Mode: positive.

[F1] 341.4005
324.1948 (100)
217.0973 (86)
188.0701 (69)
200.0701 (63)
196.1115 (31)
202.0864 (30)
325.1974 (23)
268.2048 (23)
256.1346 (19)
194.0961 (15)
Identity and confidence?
No formula scored well. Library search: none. tR 557 s.

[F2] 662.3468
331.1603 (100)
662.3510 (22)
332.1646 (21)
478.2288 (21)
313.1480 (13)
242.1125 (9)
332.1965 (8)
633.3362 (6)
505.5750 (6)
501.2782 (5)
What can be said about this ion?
Candidate ion formulas, none certain: C30H52N3O13+ (score 0.18, explains 89%). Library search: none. tR 267 s.

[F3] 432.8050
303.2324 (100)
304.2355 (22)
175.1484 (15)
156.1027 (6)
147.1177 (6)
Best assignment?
Fragments with one fitting formula: 156.1027 C8H14NO2+, 147.1177 C11H15+. No formula scored well. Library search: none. tR 793 s.

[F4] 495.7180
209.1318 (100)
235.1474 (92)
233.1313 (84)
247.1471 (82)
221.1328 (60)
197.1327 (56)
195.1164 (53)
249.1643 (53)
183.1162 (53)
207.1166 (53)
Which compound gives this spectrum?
No formula scored well. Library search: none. tR 874 s.

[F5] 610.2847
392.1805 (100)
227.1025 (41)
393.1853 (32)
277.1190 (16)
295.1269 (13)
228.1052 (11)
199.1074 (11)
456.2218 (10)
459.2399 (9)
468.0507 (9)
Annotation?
Ion formula probably C31H40N5O8+. tR 291 s.
Fragment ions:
199.1074 C9H15N2O3+
227.1025 C10H15N2O4+
277.1190 C14H17N2O4+
392.1805 C19H26N3O6+
456.2218 C23H30N5O5+

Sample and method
Organism: Sorangium cellulosum
MS platform: maXis 4G
Medium: H medium
Method: SPL-MS2
Extract: culture extract
Strain: So ce38
Study: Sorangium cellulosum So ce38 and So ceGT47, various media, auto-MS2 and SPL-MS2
